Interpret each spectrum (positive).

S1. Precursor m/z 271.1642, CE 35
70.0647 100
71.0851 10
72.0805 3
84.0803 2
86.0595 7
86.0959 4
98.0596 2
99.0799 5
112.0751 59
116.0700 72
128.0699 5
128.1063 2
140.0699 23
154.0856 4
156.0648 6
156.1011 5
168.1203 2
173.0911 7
[M+H]+ of C13H22N2O4; a weak lead is 1-[2-(hexanoylamino)acetyl]pyrrolidine-2-carboxylic acid, CCCCCC(=O)NCC(=O)N1CCCC1C(=O)O or something close to it. Likely class: Carboxylic acids and derivatives. Observed at 156 s.
Structure candidates for C13H22N2O4 [M+H]+, most likely first: 1-[2-(hexanoylamino)acetyl]pyrrolidine-2-carboxylic acid, CCCCCC(=O)NCC(=O)N1CCCC1C(=O)O, p=51%; none of these, p=49%
Peaks: 173.0911 = C7H13N2O3+ (loss of C6H10O); 156.1011 = C8H14NO2+ (loss of C5H9NO2); 156.0648 = C7H10NO3+ (loss of C6H13NO); 140.0699 = C7H10NO2+ (loss of C6H13NO2); 128.0699 = C6H10NO2+ (loss of C7H13NO2); 116.0700 = C5H10NO2+ (loss of C8H13NO2); 112.0751 = C6H10NO+ (loss of C7H13NO3); 99.0799 = C6H11O+ (loss of C7H12N2O3); 86.0959 = C5H12N+ (loss of C8H11NO4); 86.0595 = C4H8NO+ (loss of C9H15NO3); 71.0851 = C5H11+; 70.0647 = C4H8N+

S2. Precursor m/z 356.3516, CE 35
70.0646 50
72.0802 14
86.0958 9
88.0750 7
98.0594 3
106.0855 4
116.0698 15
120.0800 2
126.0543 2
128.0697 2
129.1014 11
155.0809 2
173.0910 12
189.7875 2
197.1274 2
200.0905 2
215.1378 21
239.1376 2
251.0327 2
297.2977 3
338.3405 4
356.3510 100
C22H46NO2+; most likely C22H45NO2 as [M+H]+. No structure assigned. This scan alone may not settle the call. The spectrum may be mixed. Observed at 156 s.
Peaks: 356.3510 = C22H46NO2+ (precursor); 338.3405 = C22H44NO+ (loss of H2O); 116.0698 = C5H10NO2+; 106.0855 = C4H12NO2+; 98.0594 = C5H8NO+; 88.0750 = C4H10NO+; 86.0958 = C5H12N+; 72.0802 = C4H10N+; 70.0646 = C4H8N+

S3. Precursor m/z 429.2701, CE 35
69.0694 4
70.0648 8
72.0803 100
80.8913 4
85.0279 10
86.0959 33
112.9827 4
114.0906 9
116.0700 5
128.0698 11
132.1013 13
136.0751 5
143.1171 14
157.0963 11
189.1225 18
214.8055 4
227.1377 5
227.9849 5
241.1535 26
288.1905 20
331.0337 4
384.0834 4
Likely the lipid FA 18:3 amide of glutamine (C23H38N2O4, [M+Na]+). This ion alone may not settle the call. Observed at 157 s.
Peaks: 241.1535 = C12H21N2O3+ (loss of C11H17NaO); 227.1377 = C11H19N2O3+; 189.1225 = C8H17N2O3+; 157.0963 = C7H13N2O2+; 143.1171 = C7H15N2O+; 136.0751 = C8H10NO+; 132.1013 = C6H14NO2+; 128.0698 = C6H10NO2+; 116.0700 = C5H10NO2+; 114.0906 = C6H12NO+; 86.0959 = C5H12N+; 85.0279 = C4H5O2+; 72.0803 = C4H10N+; 70.0648 = C4H8N+; 69.0694 = C5H9+

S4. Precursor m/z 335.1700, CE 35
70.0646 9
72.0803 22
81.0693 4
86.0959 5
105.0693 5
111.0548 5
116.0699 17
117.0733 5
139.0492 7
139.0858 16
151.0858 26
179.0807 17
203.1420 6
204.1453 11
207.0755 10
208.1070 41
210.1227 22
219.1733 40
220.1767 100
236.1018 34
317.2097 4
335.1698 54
Tentative composition C16H23N4O4+. Observed at 158 s.
Peaks: 335.1698 = C16H23N4O4+ (precursor); 236.1018 = C11H14N3O3+ (loss of C5H9NO); 210.1227 = C10H16N3O2+ (loss of C6H7NO2); 208.1070 = C10H14N3O2+ (loss of C6H9NO2); 207.0755 = C10H11N2O3+ (loss of C6H12N2O); 203.1420 = C14H19O+ (loss of C2H4N4O3); 179.0807 = C9H11N2O2+ (loss of C7H12N2O2); 151.0858 = C8H11N2O+ (loss of C8H12N2O3); 139.0858 = C7H11N2O+ (loss of C9H12N2O3); 139.0492 = C6H7N2O2+ (loss of C10H16N2O2); 116.0699 = C5H10NO2+; 111.0548 = C5H7N2O+; 105.0693 = C8H9+; 86.0959 = C5H12N+; 81.0693 = C6H9+; 72.0803 = C4H10N+; 70.0646 = C4H8N+

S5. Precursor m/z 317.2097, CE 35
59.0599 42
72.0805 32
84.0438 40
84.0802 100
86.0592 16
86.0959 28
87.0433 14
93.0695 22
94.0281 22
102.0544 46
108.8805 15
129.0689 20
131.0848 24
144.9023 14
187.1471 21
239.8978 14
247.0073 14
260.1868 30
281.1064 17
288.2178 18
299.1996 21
No confident formula. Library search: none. The spectrum may be mixed. Observed at 158 s.

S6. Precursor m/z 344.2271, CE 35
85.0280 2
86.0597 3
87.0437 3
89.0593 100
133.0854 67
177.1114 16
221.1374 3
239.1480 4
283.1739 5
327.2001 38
[M+NH4]+ of C14H30O8, probably heptaethylene glycol, OCCOCCOCCOCCOCCOCCOCCO. Likely class: Organooxygen compounds. Observed at 159 s.
Structure candidates for C14H30O8 [M+NH4]+, most likely first: heptaethylene glycol, OCCOCCOCCOCCOCCOCCOCCO, p=73%; none of these, p=27%
Peaks: 327.2001 = C14H31O8+ (loss of NH3); 283.1739 = C12H27O7+ (*OCCOCCOCCOCCOCCOCCO); 177.1114 = C8H17O4+ (*CCOCCOCCOCCO); 133.0854 = C6H13O3+ (*CCOCCOCCO); 89.0593 = C4H9O2+ (*CCOCCO)

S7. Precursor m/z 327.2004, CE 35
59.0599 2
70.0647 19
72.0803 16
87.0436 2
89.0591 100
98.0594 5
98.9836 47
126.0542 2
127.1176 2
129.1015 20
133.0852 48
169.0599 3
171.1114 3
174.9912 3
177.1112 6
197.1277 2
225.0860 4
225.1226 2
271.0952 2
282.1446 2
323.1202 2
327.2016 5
No confident formula. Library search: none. Observed at 159 s.

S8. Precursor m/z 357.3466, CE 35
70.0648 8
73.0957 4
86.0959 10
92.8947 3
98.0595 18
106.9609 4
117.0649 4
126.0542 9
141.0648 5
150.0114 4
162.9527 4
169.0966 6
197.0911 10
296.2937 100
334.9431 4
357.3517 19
Composition C21H45N2O2+; not identified further. This scan alone may not settle the call. The spectrum may be mixed. Observed at 160 s.
Structure candidates for C21H44N2O2 [M+H]+, most likely first: 3-(hexadecanoylamino)-N,N-dimethylpropan-1-amine oxide, CCCCCCCCCCCCCCCC(=O)NCCC[N+](C)(C)[O-], p=32%; N-[2-(2-hydroxyethylamino)ethyl]heptadecanamide, CCCCCCCCCCCCCCCCC(=O)NCCNCCO, p=9%; N-[3-(2-hydroxyethylamino)propyl]hexadecanamide, CCCCCCCCCCCCCCCC(=O)NCCCNCCO, p=6%; none of these, p=53%
Peaks: 296.2937 = C19H38NO+ (loss of C2H7NO); 117.0649 = C4H9N2O2+; 98.0595 = C5H8NO+; 86.0959 = C5H12N+; 70.0648 = C4H8N+

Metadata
Organism or sample type: Homo sapiens
Acquired on: Obitrap ID-X Tribrid
Sample metadata: material: tibial bone; clinical group: deceased body donor; time: 2-10 days (fresh, pre-placement); decomposition stage: Fresh; method: HILIC, positive ESI, metabolomics
Project: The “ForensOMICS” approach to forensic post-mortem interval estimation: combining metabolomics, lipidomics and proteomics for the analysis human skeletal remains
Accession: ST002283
